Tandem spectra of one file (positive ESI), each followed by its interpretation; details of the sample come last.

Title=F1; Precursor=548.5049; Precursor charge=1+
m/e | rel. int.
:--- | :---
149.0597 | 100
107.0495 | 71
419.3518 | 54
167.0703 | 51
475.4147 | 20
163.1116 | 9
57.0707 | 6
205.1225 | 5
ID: [M+NH4]+ of C35H62O3; probably Irganox 1076, CCCCCCCCCCCCCCCCCCOC(=O)CCc1cc(C(C)(C)C)c(O)c(C(C)(C)C)c1 or a near isomer. Likely class: Fatty Acyls. Confidence 0.81. Retention 2189 s.
Possible structures for C35H62O3 [M+NH4]+ (probability): Irganox 1076, CCCCCCCCCCCCCCCCCCOC(=O)CCc1cc(C(C)(C)C)c(O)c(C(C)(C)C)c1 (0.81) | none of these (0.19)
Peak formulas, by exact mass: 57.0707 C4H9+ | 107.0495 C7H7O+ | 149.0597 C9H9O2+ | 163.1116 C11H15O+ | 167.0703 C9H11O3+ | 205.1225 C13H17O2+

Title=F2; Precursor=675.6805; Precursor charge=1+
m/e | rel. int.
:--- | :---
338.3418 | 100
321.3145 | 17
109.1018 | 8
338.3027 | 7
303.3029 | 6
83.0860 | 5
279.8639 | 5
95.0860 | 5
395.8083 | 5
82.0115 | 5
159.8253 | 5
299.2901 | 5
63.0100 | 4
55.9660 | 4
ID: Possibly a dimer of the ion at 338.3418. By mass alone: 109.1018 C8H13+, 95.0860 C7H11+, 83.0860 C6H11+. No formula scored well. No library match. Retention 2210 s.

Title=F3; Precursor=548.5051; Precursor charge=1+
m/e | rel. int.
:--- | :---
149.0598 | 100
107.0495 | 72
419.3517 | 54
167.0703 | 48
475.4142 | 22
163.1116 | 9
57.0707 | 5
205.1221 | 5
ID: [M+NH4]+ of C35H62O3; probably Irganox 1076, CCCCCCCCCCCCCCCCCCOC(=O)CCc1cc(C(C)(C)C)c(O)c(C(C)(C)C)c1 or a near isomer. Likely class: Fatty Acyls. Confidence 0.73. Retention 2203 s.
Possible structures for C35H62O3 [M+NH4]+ (probability): Irganox 1076, CCCCCCCCCCCCCCCCCCOC(=O)CCc1cc(C(C)(C)C)c(O)c(C(C)(C)C)c1 (0.73) | octadecyl 3-(2,3-ditert-butyl-4-hydroxyphenyl)propanoate, CCCCCCCCCCCCCCCCCCOC(=O)CCc1ccc(O)c(C(C)(C)C)c1C(C)(C)C (0.05) | none of these (0.22)
Peak formulas, by exact mass: 57.0707 C4H9+ | 107.0495 C7H7O+ | 149.0598 C9H9O2+ | 163.1116 C11H15O+ | 167.0703 C9H11O3+

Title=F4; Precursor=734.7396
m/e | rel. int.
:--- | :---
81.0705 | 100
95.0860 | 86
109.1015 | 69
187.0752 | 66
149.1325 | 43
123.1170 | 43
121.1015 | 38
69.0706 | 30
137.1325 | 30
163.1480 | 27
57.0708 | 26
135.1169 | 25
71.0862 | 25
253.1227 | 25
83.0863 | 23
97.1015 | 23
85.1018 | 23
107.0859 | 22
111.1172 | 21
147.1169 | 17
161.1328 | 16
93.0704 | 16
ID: Candidate ion formulas, none certain: C48H96NO3+ 0.73. Under C48H96NO3+: main product ions: 163.1480 C12H19+, 161.1328 C12H17+, 149.1325 C11H17+, 147.1169 C11H15+, 137.1325 C10H17+, 135.1169 C10H15+, 123.1170 C9H15+, 121.1015 C9H13+, 111.1172 C8H15+, 109.1015 C8H13+, 107.0859 C8H11+, 97.1015 C7H13+, 95.0860 C7H11+, 93.0704 C7H9+, 85.1018 C6H13+, 83.0863 C6H11+, 81.0705 C6H9+, 71.0862 C5H11+, 69.0706 C5H9+, 57.0708 C4H9+. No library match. Retention 2191 s.

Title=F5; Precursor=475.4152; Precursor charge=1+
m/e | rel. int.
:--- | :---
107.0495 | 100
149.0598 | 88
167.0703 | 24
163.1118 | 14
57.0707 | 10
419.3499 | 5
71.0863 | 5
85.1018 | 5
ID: [M+H]+ of C31H54O3; probably octadecyl 3-(3-tert-butyl-4-hydroxyphenyl)propanoate, CCCCCCCCCCCCCCCCCCOC(=O)CCc1ccc(O)c(C(C)(C)C)c1 or a near isomer. Confidence 0.71. Retention 2192 s.
Possible structures for C31H54O3 [M+H]+ (probability): octadecyl 3-(3-tert-butyl-4-hydroxyphenyl)propanoate, CCCCCCCCCCCCCCCCCCOC(=O)CCc1ccc(O)c(C(C)(C)C)c1 (0.71) | tetradecyl 3-(3,5-ditert-butyl-4-hydroxyphenyl)propanoate, CCCCCCCCCCCCCCOC(=O)CCc1cc(C(C)(C)C)c(O)c(C(C)(C)C)c1 (0.04) | none of these (0.25)
Peak formulas, by exact mass: 57.0707 C4H9+ | 71.0863 C5H11+ | 85.1018 C6H13+ | 107.0495 C7H7O+ | 149.0598 C9H9O2+ | 163.1118 C11H15O+ | 167.0703 C9H11O3+

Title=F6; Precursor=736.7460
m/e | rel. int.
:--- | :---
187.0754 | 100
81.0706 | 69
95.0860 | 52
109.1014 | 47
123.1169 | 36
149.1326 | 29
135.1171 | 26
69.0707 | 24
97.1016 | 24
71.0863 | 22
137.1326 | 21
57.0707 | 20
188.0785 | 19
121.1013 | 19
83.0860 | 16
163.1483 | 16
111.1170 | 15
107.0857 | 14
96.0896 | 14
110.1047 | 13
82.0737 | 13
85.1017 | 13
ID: By mass alone: 163.1483 C12H19+, 149.1326 C11H17+, 137.1326 C10H17+, 135.1171 C10H15+, 123.1169 C9H15+, 121.1013 C9H13+, 111.1170 C8H15+, 109.1014 C8H13+, 107.0857 C8H11+, 97.1016 C7H13+, 95.0860 C7H11+, 85.1017 C6H13+, 83.0860 C6H11+, 81.0706 C6H9+, 71.0863 C5H11+, 69.0707 C5H9+. No formula scored well. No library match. Retention 2184 s.

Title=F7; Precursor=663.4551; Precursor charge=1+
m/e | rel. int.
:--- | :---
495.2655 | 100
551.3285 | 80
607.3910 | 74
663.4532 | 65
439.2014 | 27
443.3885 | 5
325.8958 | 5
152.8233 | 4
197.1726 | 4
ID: [M+H]+ of C42H63O4P, probably Tris(2,4-di-tert-butylphenyl)phosphate, CC(C)(C)c1ccc(OP(=O)(Oc2ccc(C(C)(C)C)cc2C(C)(C)C)Oc2ccc(C(C)(C)C)cc2C(C)(C)C)c(C(C)(C)C)c1. Retention 2206 s.

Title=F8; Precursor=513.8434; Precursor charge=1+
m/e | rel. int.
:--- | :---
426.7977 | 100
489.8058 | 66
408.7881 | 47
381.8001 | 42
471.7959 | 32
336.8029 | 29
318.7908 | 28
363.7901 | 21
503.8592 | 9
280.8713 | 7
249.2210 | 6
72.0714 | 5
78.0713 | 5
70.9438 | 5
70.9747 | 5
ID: Likely inorganic or metal-containing ion. Confidence 0.80. Retention 2213 s.

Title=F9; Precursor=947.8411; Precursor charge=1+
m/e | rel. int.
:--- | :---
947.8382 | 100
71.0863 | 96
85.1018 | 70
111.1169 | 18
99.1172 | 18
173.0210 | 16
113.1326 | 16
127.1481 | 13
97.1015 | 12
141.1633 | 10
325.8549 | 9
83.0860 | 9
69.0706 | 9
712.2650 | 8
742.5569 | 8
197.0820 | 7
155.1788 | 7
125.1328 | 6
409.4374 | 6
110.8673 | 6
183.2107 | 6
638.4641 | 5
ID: By mass alone: 127.1481 C9H19+, 125.1328 C9H17+, 113.1326 C8H17+, 111.1169 C8H15+, 99.1172 C7H15+, 97.1015 C7H13+, 85.1018 C6H13+, 83.0860 C6H11+, 71.0863 C5H11+, 69.0706 C5H9+. No formula scored well. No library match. Retention 2214 s.

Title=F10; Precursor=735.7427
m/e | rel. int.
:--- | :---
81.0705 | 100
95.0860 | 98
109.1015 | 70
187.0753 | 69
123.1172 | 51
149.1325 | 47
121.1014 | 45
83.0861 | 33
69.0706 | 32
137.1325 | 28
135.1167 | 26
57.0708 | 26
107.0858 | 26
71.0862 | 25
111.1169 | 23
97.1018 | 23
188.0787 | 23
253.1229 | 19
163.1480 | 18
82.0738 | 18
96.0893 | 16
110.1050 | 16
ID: By mass alone: 149.1325 C11H17+, 137.1325 C10H17+, 123.1172 C9H15+, 121.1014 C9H13+, 111.1169 C8H15+, 109.1015 C8H13+, 107.0858 C8H11+, 97.1018 C7H13+, 95.0860 C7H11+, 83.0861 C6H11+, 81.0705 C6H9+, 71.0862 C5H11+, 69.0706 C5H9+. No formula scored well. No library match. Retention 2190 s.

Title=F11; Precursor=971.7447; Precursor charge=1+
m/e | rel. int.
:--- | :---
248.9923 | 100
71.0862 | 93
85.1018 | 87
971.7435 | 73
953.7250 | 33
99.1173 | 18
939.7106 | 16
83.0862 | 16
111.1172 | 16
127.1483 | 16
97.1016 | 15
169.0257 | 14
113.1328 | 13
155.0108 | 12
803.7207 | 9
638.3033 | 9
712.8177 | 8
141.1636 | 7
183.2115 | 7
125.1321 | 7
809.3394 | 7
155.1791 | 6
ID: By mass alone: 169.0257 C6H5N2O4+, 127.1483 C9H19+, 113.1328 C8H17+, 111.1172 C8H15+, 99.1173 C7H15+, 97.1016 C7H13+, 85.1018 C6H13+, 83.0862 C6H11+, 71.0862 C5H11+. No formula scored well. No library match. Retention 2185 s.

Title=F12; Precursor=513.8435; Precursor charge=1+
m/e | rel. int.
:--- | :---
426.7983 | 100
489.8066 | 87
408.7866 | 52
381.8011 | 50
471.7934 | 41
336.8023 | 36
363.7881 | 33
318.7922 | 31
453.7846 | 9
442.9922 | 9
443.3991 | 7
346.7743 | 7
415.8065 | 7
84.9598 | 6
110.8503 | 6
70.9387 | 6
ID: Likely inorganic or metal-containing ion. Confidence 0.80. Retention 2205 s.

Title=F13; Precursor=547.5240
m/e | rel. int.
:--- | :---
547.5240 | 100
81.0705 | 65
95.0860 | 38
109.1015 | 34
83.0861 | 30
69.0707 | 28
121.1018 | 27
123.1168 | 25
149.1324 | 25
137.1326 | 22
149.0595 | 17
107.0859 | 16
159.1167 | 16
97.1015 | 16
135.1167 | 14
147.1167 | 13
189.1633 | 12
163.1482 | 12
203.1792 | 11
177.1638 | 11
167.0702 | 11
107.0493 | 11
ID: Candidate ion formulas, none certain: C40H67+ 0.75. Under C40H67+: fragment formulas: 177.1638 C13H21+, 163.1482 C12H19+, 159.1167 C12H15+, 149.1324 C11H17+, 147.1167 C11H15+, 137.1326 C10H17+, 135.1167 C10H15+, 123.1168 C9H15+, 121.1018 C9H13+, 109.1015 C8H13+, 107.0859 C8H11+, 97.1015 C7H13+, 95.0860 C7H11+, 83.0861 C6H11+, 81.0705 C6H9+, 69.0707 C5H9+. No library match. Retention 2183 s.

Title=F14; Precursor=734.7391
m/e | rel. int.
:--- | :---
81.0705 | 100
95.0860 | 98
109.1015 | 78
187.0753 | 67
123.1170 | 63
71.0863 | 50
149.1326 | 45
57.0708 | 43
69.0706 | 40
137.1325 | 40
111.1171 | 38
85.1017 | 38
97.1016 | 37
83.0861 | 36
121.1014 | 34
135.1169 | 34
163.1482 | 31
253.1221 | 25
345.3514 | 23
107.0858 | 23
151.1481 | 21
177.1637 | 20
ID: Candidate ion formulas, none certain: C48H96NO3+ 0.74. Under C48H96NO3+: fragments: 177.1637 C13H21+, 163.1482 C12H19+, 151.1481 C11H19+, 149.1326 C11H17+, 137.1325 C10H17+, 135.1169 C10H15+, 123.1170 C9H15+, 121.1014 C9H13+, 111.1171 C8H15+, 109.1015 C8H13+, 107.0858 C8H11+, 97.1016 C7H13+, 95.0860 C7H11+, 85.1017 C6H13+, 83.0861 C6H11+, 81.0705 C6H9+, 71.0863 C5H11+, 69.0706 C5H9+, 57.0708 C4H9+. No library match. Retention 2183 s.

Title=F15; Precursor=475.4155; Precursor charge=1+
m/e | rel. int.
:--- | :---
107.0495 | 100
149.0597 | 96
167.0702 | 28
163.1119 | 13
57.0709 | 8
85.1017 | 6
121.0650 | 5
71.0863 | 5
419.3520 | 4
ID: [M+H]+ of C31H54O3; probably octadecyl 3-(3-tert-butyl-4-hydroxyphenyl)propanoate, CCCCCCCCCCCCCCCCCCOC(=O)CCc1ccc(O)c(C(C)(C)C)c1 or a near isomer. Confidence 0.71. Retention 2199 s.
Possible structures for C31H54O3 [M+H]+ (probability): octadecyl 3-(3-tert-butyl-4-hydroxyphenyl)propanoate, CCCCCCCCCCCCCCCCCCOC(=O)CCc1ccc(O)c(C(C)(C)C)c1 (0.71) | tetradecyl 3-(3,5-ditert-butyl-4-hydroxyphenyl)propanoate, CCCCCCCCCCCCCCOC(=O)CCc1cc(C(C)(C)C)c(O)c(C(C)(C)C)c1 (0.04) | none of these (0.25)
Peak formulas, by exact mass: 57.0709 C4H9+ | 71.0863 C5H11+ | 85.1017 C6H13+ | 107.0495 C7H7O+ | 121.0650 C8H9O+ | 149.0597 C9H9O2+ | 163.1119 C11H15O+ | 167.0702 C9H11O3+

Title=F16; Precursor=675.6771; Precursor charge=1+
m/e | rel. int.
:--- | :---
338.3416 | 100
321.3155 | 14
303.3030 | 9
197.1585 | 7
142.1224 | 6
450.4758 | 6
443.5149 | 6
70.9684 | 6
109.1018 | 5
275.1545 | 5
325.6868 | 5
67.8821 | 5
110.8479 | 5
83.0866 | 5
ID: The ion is C44H87N2O2+. Retention 2195 s.

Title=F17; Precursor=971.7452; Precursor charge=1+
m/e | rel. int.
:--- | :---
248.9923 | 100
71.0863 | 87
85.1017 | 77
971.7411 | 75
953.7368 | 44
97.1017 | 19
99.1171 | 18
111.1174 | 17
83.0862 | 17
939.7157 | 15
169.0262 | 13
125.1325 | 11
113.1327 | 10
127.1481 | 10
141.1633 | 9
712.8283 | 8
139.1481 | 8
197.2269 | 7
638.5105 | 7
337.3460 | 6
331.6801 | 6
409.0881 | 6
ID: Precursor loses H2O to 953.7368. By mass alone: 127.1481 C9H19+, 125.1325 C9H17+, 113.1327 C8H17+, 111.1174 C8H15+, 99.1171 C7H15+, 97.1017 C7H13+, 85.1017 C6H13+, 83.0862 C6H11+, 71.0863 C5H11+. No formula scored well. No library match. Retention 2193 s.

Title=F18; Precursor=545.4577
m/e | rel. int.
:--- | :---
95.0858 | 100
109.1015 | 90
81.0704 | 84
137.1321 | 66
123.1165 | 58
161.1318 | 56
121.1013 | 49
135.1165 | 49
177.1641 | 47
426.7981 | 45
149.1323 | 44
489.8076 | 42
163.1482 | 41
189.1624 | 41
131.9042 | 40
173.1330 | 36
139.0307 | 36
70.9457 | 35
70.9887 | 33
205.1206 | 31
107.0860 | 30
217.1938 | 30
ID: Tentative composition C35H61O4+. Confidence 0.61. Retention 2211 s.
Peak formulas, by exact mass: 81.0704 C6H9+ | 95.0858 C7H11+ | 107.0860 C8H11+ | 109.1015 C8H13+ | 121.1013 C9H13+ | 123.1165 C9H15+ | 135.1165 C10H15+ | 137.1321 C10H17+ | 149.1323 C11H17+ | 163.1482 C12H19+ | 173.1330 C13H17+ | 177.1641 C13H21+

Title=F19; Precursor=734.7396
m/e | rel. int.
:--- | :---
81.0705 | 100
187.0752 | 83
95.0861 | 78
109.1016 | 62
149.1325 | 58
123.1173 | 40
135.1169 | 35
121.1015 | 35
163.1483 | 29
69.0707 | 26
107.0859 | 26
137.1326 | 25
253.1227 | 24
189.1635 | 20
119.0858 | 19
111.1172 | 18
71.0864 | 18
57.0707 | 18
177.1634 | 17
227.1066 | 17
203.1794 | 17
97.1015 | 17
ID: By mass alone: 163.1483 C12H19+, 137.1326 C10H17+, 135.1169 C10H15+, 123.1173 C9H15+, 121.1015 C9H13+, 119.0858 C9H11+, 111.1172 C8H15+, 109.1016 C8H13+, 107.0859 C8H11+, 97.1015 C7H13+, 95.0861 C7H11+, 81.0705 C6H9+, 71.0864 C5H11+, 69.0707 C5H9+. No formula scored well. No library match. Retention 2199 s.

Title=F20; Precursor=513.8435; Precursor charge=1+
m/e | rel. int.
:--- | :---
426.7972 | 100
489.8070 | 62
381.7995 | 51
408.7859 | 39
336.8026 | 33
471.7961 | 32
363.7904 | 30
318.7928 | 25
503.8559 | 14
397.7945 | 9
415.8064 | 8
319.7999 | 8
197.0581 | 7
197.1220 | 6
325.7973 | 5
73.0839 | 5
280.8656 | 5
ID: Likely inorganic or metal-containing ion. Confidence 0.80. Retention 2197 s.

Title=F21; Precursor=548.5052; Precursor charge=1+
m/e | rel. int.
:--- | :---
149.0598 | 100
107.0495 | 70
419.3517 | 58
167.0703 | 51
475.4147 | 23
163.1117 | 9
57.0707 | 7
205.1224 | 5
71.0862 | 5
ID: [M+NH4]+ of C35H62O3; probably Irganox 1076, CCCCCCCCCCCCCCCCCCOC(=O)CCc1cc(C(C)(C)C)c(O)c(C(C)(C)C)c1 or a near isomer. Confidence 0.73. Retention 2197 s.
Possible structures for C35H62O3 [M+NH4]+ (probability): Irganox 1076, CCCCCCCCCCCCCCCCCCOC(=O)CCc1cc(C(C)(C)C)c(O)c(C(C)(C)C)c1 (0.73) | octadecyl 3-(2,3-ditert-butyl-4-hydroxyphenyl)propanoate, CCCCCCCCCCCCCCCCCCOC(=O)CCc1ccc(O)c(C(C)(C)C)c1C(C)(C)C (0.05) | none of these (0.22)
Peak formulas, by exact mass: 57.0707 C4H9+ | 71.0862 C5H11+ | 107.0495 C7H7O+ | 149.0598 C9H9O2+ | 163.1117 C11H15O+ | 167.0703 C9H11O3+ | 205.1224 C13H17O2+

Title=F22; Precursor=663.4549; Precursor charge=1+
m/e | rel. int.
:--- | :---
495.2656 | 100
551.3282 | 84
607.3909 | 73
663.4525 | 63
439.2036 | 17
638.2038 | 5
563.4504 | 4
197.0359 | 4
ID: [M+H]+ of C42H63O4P, probably Tris(2,4-di-tert-butylphenyl)phosphate, CC(C)(C)c1ccc(OP(=O)(Oc2ccc(C(C)(C)C)cc2C(C)(C)C)Oc2ccc(C(C)(C)C)cc2C(C)(C)C)c(C(C)(C)C)c1. Retention 2190 s.

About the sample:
Source: Natronolimnobius baerhuensis
Acquired on: Q Exactive
Sample: material: archaeal cells, intact polar lipids; strain: JCM 12253
Project: Lipidome of archaea From Hypersaline Lakes1
